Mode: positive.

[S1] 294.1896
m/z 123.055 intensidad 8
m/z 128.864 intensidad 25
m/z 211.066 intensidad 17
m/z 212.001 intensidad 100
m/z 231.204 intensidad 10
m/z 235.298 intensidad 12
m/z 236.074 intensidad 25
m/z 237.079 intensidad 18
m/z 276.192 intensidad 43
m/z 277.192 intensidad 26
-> Best ion formula, uncertain: C13H28NO6+. This scan alone may not settle the call. Much of the strong signal is not assigned to this ion. Elutes at 197 s.

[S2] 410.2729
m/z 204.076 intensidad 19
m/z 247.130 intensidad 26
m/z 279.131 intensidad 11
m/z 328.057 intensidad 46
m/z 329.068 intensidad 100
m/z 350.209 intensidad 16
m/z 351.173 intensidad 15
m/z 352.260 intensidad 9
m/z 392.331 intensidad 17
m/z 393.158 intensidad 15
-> Best ion formula, uncertain: C19H40NO8+. This scan alone may not settle the call. Much of the strong signal is not assigned to this ion. Elutes at 199 s.

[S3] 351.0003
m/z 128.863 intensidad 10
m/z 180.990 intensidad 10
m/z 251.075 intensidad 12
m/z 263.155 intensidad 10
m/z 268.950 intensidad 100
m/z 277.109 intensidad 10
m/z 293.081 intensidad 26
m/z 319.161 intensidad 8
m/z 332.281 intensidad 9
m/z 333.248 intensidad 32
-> Likely salt cluster ion: C8H12O8Na5+. This scan alone may not settle the call. Elutes at 202 s.

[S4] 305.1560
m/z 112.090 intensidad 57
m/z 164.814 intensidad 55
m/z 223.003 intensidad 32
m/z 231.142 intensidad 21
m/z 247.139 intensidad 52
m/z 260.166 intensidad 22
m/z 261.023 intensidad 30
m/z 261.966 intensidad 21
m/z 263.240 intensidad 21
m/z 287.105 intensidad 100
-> Best ion formula, uncertain: C12H26NaO7+. Another ion of the same compound would help confirm this. Much of the strong signal is not assigned to this ion. Elutes at 204 s.

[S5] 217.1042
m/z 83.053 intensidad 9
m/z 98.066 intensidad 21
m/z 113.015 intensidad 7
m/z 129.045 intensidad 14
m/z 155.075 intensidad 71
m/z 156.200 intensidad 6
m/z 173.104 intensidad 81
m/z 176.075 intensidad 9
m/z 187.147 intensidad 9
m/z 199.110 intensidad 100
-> Composition C9H14N4NaO+; not identified further. This scan alone may not settle the call. Much of the strong signal is not assigned to this ion. Elutes at 209 s.

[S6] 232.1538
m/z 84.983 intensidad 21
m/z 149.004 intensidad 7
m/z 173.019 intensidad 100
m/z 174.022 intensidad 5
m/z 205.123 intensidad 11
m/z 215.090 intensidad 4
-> Best ion formula, uncertain: C11H22NO4+. This scan alone may not settle the call. Much of the strong signal is not assigned to this ion. Elutes at 210 s.

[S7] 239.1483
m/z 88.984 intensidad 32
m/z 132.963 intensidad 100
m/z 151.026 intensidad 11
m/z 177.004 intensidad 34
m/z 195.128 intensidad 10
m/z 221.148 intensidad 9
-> Composition C10H23O6+; not identified further. This scan alone may not settle the call. Much of the strong signal is not assigned to this ion. Elutes at 221 s.

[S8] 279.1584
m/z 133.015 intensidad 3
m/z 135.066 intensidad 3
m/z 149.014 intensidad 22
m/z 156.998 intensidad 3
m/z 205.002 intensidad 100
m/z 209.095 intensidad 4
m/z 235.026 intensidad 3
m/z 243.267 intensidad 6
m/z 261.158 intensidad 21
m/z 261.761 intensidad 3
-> Best ion formula, uncertain: C16H23O4+. This scan alone may not settle the call. Much of the strong signal is not assigned to this ion. Elutes at 222 s.

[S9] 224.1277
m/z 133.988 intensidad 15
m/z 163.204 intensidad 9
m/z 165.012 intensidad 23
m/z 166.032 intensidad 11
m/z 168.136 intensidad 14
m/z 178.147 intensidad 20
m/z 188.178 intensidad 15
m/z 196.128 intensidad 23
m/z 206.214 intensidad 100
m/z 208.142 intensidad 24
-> Best ion formula, uncertain: C12H18NO3+. This scan alone may not settle the call. Much of the strong signal is not assigned to this ion. Elutes at 223 s.

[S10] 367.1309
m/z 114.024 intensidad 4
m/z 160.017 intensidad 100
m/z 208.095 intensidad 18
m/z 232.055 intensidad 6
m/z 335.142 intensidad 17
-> Tentatively COC(=O)C(NC(=O)Cc1ccccc1)C1NC(C(=O)O)C(C)(C)S1 (C17H22N2O5S, [M+H]+). This scan alone may not settle the call. Elutes at 226 s.
Chance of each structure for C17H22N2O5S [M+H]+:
  COC(=O)C(NC(=O)Cc1ccccc1)C1NC(C(=O)O)C(C)(C)S1: 0.67
  something else: 0.33

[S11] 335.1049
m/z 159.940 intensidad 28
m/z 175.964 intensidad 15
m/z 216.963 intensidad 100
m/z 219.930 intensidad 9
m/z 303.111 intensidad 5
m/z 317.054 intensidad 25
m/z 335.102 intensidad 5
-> Composition C16H19N2O4S+; not identified further. This scan alone may not settle the call. Much of the strong signal is not assigned to this ion. Elutes at 228 s.

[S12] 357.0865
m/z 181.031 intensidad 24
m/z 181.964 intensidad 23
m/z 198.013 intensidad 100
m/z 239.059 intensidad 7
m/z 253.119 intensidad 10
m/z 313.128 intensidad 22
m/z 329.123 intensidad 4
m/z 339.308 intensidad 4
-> [M+Na]+ of C16H18N2O4S; probably Penicillin G, CC1(C)SC2C(NC(=O)Cc3ccccc3)C(=O)N2C1C(=O)O or a near isomer. This scan alone may not settle the call. Elutes at 230 s.
Peak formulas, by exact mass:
  181.031 = C9H9O2S+
  181.964 = C5H3NaO4S+•
Chance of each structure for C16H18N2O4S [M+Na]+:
  Penicillin G, CC1(C)SC2C(NC(=O)Cc3ccccc3)C(=O)N2C1C(=O)O: 0.82
  something else: 0.18

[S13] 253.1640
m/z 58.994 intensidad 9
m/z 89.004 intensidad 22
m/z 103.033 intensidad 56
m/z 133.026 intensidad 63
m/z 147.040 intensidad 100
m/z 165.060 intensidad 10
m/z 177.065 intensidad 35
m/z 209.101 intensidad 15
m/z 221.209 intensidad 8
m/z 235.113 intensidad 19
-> Composition C11H25O6+; not identified further. This scan alone may not settle the call. Much of the strong signal is not assigned to this ion. Elutes at 232 s.

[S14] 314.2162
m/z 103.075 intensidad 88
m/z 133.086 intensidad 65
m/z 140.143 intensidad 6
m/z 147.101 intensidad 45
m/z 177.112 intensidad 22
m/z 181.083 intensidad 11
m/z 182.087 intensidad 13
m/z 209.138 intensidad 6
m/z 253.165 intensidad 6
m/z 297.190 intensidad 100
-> Tentatively hexaethylene glycol monomethyl ether, COCCOCCOCCOCCOCCOCCO (C13H28O7, [M+NH4]+). Elutes at 232 s.
Peak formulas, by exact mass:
  103.075 = C5H11O2+
  133.086 = C6H13O3+
  147.101 = C7H15O3+
  209.138 = C9H21O5+
  253.165 = C11H25O6+ (loss of C2H7NO)
  297.190 = C13H29O7+ (loss of NH3)
Chance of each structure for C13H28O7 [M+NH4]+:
  hexaethylene glycol monomethyl ether, COCCOCCOCCOCCOCCOCCO: 0.67
  something else: 0.33

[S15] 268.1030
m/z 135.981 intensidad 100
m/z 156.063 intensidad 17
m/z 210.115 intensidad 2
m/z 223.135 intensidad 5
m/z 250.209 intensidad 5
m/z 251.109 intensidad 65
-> Composition C10H14N5O4+; not identified further. This scan alone may not settle the call. Elutes at 235 s.

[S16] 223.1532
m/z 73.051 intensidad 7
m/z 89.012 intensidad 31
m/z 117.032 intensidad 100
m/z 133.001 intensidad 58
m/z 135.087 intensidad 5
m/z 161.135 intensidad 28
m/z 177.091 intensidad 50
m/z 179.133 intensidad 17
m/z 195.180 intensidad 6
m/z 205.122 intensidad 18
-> Composition C10H23O5+; not identified further. This scan alone may not settle the call. Much of the strong signal is not assigned to this ion. Elutes at 238 s.

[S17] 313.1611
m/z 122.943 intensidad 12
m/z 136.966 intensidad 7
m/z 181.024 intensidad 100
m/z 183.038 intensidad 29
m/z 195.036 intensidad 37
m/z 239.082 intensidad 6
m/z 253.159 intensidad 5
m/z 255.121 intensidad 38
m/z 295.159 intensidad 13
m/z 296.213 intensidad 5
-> Best ion formula, uncertain: C14H26NaO6+. This scan alone may not settle the call. Much of the strong signal is not assigned to this ion. Elutes at 245 s.

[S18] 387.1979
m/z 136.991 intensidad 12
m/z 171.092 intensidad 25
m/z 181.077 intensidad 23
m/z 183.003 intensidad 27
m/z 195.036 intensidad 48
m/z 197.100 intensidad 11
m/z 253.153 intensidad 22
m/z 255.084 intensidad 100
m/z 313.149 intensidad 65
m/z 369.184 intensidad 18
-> Best ion formula, uncertain: C17H32NaO8+. This scan alone may not settle the call. Much of the strong signal is not assigned to this ion. Elutes at 247 s.

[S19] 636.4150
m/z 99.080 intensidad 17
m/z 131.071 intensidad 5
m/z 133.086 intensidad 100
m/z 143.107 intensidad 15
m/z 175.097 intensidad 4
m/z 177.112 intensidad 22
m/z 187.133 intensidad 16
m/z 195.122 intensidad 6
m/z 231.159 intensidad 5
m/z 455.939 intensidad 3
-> Best ion formula, uncertain: C28H62NO14+. Elutes at 247 s.
Peak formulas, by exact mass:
  99.080 = C6H11O+
  131.071 = C6H11O3+
  133.086 = C6H13O3+
  143.107 = C8H15O2+
  177.112 = C8H17O4+
  187.133 = C10H19O3+
  195.122 = C8H19O5+
  231.159 = C12H23O4+
Chance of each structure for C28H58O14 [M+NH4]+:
  OCCOCCOCCOCCOCCOCCOCCCCOCCOCCOCCOCCOCCOCCO (in silico): 0.08
  OCCOCCOCCOCCOCCOCCCCOCCOCCOCCOCCOCCOCCOCCO (in silico): 0.03
  something else: 0.89

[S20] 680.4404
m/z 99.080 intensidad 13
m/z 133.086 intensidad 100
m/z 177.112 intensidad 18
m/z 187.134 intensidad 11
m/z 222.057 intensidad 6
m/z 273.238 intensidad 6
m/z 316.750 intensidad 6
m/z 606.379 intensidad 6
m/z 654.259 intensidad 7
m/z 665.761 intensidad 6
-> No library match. No formula scored well. By mass alone: 133.086 C6H13O3+, 99.080 C6H11O+. Possible markers: 133.086 (polyethylene glycol unit). Elutes at 253 s.

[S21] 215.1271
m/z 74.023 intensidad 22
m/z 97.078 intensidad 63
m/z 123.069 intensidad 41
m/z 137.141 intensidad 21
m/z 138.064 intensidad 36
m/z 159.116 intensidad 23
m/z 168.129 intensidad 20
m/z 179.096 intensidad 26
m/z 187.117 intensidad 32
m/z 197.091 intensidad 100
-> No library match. No formula scored well. Elutes at 258 s.

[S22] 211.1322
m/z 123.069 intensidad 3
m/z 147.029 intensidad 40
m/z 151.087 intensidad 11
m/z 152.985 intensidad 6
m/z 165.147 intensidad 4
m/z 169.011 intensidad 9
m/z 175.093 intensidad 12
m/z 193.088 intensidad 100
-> Composition C12H19O3+; not identified further. This scan alone may not settle the call. Much of the strong signal is not assigned to this ion. Elutes at 266 s.

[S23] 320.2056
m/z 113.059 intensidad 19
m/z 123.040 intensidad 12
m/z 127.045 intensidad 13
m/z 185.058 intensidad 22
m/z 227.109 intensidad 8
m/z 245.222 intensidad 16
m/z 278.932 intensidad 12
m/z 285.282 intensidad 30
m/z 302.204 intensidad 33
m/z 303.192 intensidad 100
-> Best ion formula, uncertain: C15H30NO6+. This scan alone may not settle the call. Much of the strong signal is not assigned to this ion. Elutes at 267 s.

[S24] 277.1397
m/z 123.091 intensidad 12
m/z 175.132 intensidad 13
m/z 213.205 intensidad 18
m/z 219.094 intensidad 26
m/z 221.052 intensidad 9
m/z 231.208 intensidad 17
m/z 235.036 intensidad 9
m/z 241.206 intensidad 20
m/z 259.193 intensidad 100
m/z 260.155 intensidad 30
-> Best ion formula, uncertain: C14H22NaO4+. This scan alone may not settle the call. Much of the strong signal is not assigned to this ion. Elutes at 273 s.

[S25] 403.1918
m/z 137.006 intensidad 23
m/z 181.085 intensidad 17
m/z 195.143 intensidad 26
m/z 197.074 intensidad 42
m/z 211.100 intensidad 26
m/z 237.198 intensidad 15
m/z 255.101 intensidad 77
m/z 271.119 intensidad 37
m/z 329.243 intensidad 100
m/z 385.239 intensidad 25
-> Best ion formula, uncertain: C17H32NaO9+. This scan alone may not settle the call. Much of the strong signal is not assigned to this ion. Elutes at 275 s.

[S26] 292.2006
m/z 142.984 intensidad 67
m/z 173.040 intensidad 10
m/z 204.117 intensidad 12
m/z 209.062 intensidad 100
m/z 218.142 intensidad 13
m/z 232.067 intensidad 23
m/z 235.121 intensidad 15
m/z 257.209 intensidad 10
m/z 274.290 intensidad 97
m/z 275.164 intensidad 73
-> Best ion formula, uncertain: C16H26N3O2+. This scan alone may not settle the call. Much of the strong signal is not assigned to this ion. Elutes at 281 s.

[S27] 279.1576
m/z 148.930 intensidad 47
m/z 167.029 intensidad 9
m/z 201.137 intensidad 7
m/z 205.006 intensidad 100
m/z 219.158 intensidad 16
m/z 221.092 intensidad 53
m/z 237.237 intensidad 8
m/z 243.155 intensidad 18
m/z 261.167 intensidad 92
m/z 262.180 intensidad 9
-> Composition C16H23O4+; not identified further. This scan alone may not settle the call. Much of the strong signal is not assigned to this ion. Elutes at 284 s.

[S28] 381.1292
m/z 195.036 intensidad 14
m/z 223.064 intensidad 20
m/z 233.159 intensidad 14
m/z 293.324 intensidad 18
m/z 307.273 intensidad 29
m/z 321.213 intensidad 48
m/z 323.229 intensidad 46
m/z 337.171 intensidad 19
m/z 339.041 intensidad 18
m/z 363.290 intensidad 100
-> Best ion formula, uncertain: C20H22NaO6+. This scan alone may not settle the call. Elutes at 290 s.

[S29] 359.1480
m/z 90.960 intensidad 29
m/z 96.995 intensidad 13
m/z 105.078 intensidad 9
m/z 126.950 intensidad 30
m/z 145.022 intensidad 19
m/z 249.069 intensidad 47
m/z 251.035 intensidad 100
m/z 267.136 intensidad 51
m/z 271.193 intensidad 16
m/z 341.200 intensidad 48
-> Best ion formula, uncertain: C20H23O6+. This scan alone may not settle the call. Much of the strong signal is not assigned to this ion. Elutes at 295 s.

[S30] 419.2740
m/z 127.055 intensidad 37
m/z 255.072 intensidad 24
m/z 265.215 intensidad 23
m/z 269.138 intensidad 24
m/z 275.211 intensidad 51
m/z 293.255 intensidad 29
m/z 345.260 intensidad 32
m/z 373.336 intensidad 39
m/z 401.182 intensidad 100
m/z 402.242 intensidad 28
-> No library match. No formula scored well. By mass alone: 127.055 C10H7+. Elutes at 299 s.

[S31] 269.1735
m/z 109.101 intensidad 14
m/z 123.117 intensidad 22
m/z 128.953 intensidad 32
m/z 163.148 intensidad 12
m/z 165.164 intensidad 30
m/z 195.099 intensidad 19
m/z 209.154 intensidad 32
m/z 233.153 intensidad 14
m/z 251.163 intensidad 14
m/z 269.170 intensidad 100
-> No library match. No formula scored well. Mass differences fit H2O to 251.163, 2 H2O to 233.153, C2H4O2 to 209.154, C6H10O4 to 123.117. By mass alone: 165.164 C12H21+, 163.148 C12H19+, 123.117 C9H15+, 109.101 C8H13+. Elutes at 301 s.

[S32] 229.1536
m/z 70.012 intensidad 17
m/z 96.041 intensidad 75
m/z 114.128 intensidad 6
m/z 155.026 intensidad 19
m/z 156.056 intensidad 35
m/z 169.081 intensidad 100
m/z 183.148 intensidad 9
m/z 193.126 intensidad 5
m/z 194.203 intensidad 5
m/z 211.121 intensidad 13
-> Best ion formula, uncertain: C11H21N2O3+. This scan alone may not settle the call. Much of the strong signal is not assigned to this ion. Elutes at 309 s.

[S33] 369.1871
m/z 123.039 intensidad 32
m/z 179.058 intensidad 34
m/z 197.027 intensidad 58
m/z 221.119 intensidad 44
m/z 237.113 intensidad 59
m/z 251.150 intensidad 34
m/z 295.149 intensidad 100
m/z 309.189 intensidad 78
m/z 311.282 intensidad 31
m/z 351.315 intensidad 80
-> Best ion formula, uncertain: C17H30NaO7+. This scan alone may not settle the call. Much of the strong signal is not assigned to this ion. Elutes at 311 s.

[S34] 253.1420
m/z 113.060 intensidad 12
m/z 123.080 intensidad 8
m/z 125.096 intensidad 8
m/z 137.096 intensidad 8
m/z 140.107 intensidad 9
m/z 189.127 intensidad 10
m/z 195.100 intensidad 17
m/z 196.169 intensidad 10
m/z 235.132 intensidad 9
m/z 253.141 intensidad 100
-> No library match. No formula scored well. Mass differences fit H2O to 235.132, CH2O2 + H2O to 189.127. By mass alone: 137.096 C9H13O+, 113.060 C6H9O2+. Elutes at 320 s.

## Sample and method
Source: Homo sapiens
Instrument: LTQ Orbitrap Velos
Study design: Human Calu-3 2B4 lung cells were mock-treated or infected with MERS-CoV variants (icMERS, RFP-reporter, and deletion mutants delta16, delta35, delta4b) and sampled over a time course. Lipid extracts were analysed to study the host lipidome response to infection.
Sample metadata: method: lipidomics, positive mode; time: 0 hours; treatment: icMERS-CoV infection; material: Calu-3 2B4 cells
Project: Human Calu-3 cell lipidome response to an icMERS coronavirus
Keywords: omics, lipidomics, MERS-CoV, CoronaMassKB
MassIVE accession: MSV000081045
